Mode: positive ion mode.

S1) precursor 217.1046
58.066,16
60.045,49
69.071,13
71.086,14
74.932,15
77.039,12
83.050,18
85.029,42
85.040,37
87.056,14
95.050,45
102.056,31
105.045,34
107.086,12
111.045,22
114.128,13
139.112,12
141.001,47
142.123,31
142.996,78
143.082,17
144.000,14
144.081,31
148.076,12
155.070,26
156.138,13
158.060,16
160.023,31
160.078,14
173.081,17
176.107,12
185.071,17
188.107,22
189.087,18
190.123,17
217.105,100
Small ions: 107.086 C8H11+, 85.040 C3H5N2O+, 77.039 C6H5+, 71.086 C5H11+. No formula scored well. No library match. tR 0.8 min.

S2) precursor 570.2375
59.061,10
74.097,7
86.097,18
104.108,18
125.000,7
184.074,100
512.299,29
Small ions: 104.108 C5H14NO+, 86.097 C5H12N+, 74.097 C4H12N+, 59.061 C2H7N2+. No formula scored well. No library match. tR 1.0 min.

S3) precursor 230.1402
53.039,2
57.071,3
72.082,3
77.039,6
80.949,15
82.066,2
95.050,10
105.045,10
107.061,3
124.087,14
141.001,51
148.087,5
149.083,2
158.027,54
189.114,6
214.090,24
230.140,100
Tentative composition C12H16N5+. This spectrum alone may not be enough to confirm it. Much of the strong signal is not assigned to this ion. tR 0.1 min.

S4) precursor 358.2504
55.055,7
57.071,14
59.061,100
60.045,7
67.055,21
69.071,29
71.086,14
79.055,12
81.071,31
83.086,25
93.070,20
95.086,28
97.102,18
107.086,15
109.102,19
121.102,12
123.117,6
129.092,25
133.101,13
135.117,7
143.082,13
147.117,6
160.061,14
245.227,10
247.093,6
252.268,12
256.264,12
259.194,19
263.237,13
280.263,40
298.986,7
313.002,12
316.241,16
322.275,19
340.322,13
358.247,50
Neutral losses: HCl to 322.275, C2H2O to 316.241. Small ions: 147.117 C11H15+, 135.117 C10H15+, 123.117 C9H15+, 121.102 C9H13+, 109.102 C8H13+, 107.086 C8H11+, 97.102 C7H13+, 95.086 C7H11+, 93.070 C7H9+, 83.086 C6H11+, 81.071 C6H9+, 79.055 C6H7+, 71.086 C5H11+, 69.071 C5H9+, 67.055 C5H7+, 60.045 C2H6NO+, 59.061 C2H7N2+, 57.071 C4H9+, 55.055 C4H7+. No formula scored well. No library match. tR 1.3 min.

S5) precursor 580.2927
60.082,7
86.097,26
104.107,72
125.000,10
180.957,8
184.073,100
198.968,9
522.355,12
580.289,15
Small ions: 104.107 C5H14NO+, 86.097 C5H12N+, 60.082 C3H10N+. Tentative formulas, best first: C28H47NNaO8S+ 0.16. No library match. tR 1.5 min.

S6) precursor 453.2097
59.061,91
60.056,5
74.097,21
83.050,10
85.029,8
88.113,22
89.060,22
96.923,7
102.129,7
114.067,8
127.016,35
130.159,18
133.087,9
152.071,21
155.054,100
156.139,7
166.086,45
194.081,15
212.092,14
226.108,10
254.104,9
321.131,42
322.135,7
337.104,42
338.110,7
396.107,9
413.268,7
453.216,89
Small ions: 133.087 C6H13O3+, 130.159 C8H20N+, 102.129 C6H16N+, 89.060 C4H9O2+, 88.113 C5H14N+, 85.029 C4H5O2+, 83.050 C5H7O+, 74.097 C4H12N+, 59.061 C2H7N2+. No formula scored well. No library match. tR 0.7 min.

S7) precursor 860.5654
71.074,4
86.097,39 <C5H12N+>
125.000,12
146.982,24 <C2H5NaO4P+>
184.073,100
185.077,6
245.020,5 <C7H11NaO6P+>
337.236,5 <C18H34NaO4+>
589.408,13
677.475,12
678.483,4
801.480,10
860.558,38 <C43H84NNaO12P+ (precursor)>
Tentative composition C43H84NNaO12P+. This ion alone may not settle the call. tR 2.6 min.

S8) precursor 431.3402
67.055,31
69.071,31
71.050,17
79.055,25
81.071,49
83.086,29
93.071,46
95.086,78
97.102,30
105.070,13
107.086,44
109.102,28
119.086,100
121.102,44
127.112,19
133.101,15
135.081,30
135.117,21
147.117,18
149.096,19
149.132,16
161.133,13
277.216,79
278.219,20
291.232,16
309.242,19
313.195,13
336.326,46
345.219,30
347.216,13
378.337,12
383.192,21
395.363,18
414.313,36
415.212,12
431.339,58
Neutral losses: HCl to 395.363. Small ions: 147.117 C11H15+, 135.117 C10H15+, 133.101 C10H13+, 121.102 C9H13+, 119.086 C9H11+, 109.102 C8H13+, 107.086 C8H11+, 105.070 C8H9+, 97.102 C7H13+, 95.086 C7H11+, 93.071 C7H9+, 83.086 C6H11+, 81.071 C6H9+, 79.055 C6H7+, 69.071 C5H9+, 67.055 C5H7+. Tentative formulas, best first: C25H43N4O2+ 0.42. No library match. tR 1.5 min.

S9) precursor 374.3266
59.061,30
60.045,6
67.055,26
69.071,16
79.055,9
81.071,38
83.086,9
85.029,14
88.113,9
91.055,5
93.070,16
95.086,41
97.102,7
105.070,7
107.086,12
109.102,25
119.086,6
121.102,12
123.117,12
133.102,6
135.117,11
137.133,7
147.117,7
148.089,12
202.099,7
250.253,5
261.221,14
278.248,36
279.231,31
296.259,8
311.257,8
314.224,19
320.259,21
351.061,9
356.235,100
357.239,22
Small ions: 137.133 C10H17+, 135.117 C10H15+, 133.102 C10H13+, 123.117 C9H15+, 121.102 C9H13+, 119.086 C9H11+, 109.102 C8H13+, 107.086 C8H11+, 105.070 C8H9+, 97.102 C7H13+, 95.086 C7H11+, 93.070 C7H9+, 91.055 C7H7+, 88.113 C5H14N+, 85.029 C4H5O2+, 83.086 C6H11+, 81.071 C6H9+, 79.055 C6H7+, 69.071 C5H9+, 67.055 C5H7+, 60.045 C2H6NO+, 59.061 C2H7N2+. No formula scored well. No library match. tR 1.2 min.

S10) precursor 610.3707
59.061,4
60.082,4 <C3H10N+>
86.097,20 <C5H12N+>
125.000,12 <C2H6O4P+>
184.073,100
610.372,19 <C29H57NO10P+ (precursor)>
A weak lead: PC 21:1;O2, C29H56NO10P, [M+H]+. tR 1.5 min.

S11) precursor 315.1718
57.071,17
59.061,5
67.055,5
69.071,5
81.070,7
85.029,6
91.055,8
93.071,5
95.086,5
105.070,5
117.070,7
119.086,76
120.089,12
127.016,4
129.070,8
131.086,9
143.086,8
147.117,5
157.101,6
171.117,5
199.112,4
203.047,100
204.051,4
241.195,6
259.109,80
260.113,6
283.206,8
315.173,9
Neutral losses: C4H8 to 259.109. Small ions: 131.086 C10H11+, 129.070 C10H9+, 119.086 C9H11+, 117.070 C9H9+, 105.070 C8H9+, 93.071 C7H9+, 91.055 C7H7+, 85.029 C4H5O2+, 81.070 C6H9+, 67.055 C5H7+, 59.061 C2H7N2+, 57.071 C4H9+. Tentative formulas, best first: C18H23N2O3+ 0.09. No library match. tR 1.2 min.

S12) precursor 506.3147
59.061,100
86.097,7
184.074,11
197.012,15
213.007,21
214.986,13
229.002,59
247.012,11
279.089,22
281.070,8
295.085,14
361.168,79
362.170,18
Small ions: 86.097 C5H12N+, 59.061 C2H7N2+. No formula scored well. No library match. tR 2.3 min.

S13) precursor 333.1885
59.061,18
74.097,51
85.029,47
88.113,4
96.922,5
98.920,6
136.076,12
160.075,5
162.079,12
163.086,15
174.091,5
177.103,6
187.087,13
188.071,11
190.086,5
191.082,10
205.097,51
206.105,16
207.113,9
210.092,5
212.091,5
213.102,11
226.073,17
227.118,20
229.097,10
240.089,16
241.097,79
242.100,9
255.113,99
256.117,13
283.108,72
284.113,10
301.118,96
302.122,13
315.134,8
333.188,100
Small ions: 85.029 C4H5O2+, 74.097 C4H12N+, 59.061 C2H7N2+. No formula scored well. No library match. tR 0.8 min.

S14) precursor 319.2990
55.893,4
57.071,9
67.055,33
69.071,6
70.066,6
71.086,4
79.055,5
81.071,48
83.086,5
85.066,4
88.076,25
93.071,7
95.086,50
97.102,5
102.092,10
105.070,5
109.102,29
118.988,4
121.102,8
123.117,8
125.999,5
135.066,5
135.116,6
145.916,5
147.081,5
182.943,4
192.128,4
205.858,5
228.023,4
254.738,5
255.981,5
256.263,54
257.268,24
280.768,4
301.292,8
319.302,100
Neutral losses: H2O to 301.292. Small ions: 123.117 C9H15+, 121.102 C9H13+, 109.102 C8H13+, 105.070 C8H9+, 97.102 C7H13+, 95.086 C7H11+, 93.071 C7H9+, 88.076 C4H10NO+, 83.086 C6H11+, 81.071 C6H9+, 79.055 C6H7+, 71.086 C5H11+, 70.066 C4H8N+, 69.071 C5H9+, 67.055 C5H7+, 57.071 C4H9+. No formula scored well. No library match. tR 2.0 min.

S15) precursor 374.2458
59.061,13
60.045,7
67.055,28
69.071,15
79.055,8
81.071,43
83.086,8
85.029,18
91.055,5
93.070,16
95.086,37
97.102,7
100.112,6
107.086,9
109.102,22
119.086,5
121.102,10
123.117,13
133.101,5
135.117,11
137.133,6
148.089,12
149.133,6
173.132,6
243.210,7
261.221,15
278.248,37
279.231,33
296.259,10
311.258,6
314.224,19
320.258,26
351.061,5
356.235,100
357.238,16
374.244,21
Neutral losses: H2O to 356.235. Tentative formulas, best first: C19H37NO4P+ 0.51; C21H32N3O3+ 0.11; C20H37ClNO3+ 0.10. The first would be C19H36NO4P as [M+H]+. Under C19H37NO4P+: peaks explained: 356.235 C19H35NO3P+, 278.248 C18H32NO+, 261.221 C18H29O+, 243.210 C18H27+, 173.132 C13H17+, 149.133 C11H17+, 137.133 C10H17+, 135.117 C10H15+, 133.101 C10H13+, 123.117 C9H15+, 121.102 C9H13+, 119.086 C9H11+, 109.102 C8H13+, 107.086 C8H11+, 100.112 C6H14N+, 97.102 C7H13+, 95.086 C7H11+, 93.070 C7H9+, 91.055 C7H7+, 83.086 C6H11+, 81.071 C6H9+, 79.055 C6H7+, 69.071 C5H9+, 67.055 C5H7+, 60.045 C2H6NO+. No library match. tR 1.1 min.

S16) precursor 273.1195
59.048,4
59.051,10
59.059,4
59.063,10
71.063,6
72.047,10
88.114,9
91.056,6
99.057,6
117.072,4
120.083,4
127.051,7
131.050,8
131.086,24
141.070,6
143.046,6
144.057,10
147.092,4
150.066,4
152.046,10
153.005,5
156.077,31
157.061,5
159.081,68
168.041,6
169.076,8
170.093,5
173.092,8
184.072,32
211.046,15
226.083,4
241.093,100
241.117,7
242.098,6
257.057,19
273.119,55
Neutral losses: CH4O to 241.093. Small ions: 131.086 C10H11+. No formula scored well. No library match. tR 0.8 min.

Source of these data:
Source: Homo sapiens
Sample: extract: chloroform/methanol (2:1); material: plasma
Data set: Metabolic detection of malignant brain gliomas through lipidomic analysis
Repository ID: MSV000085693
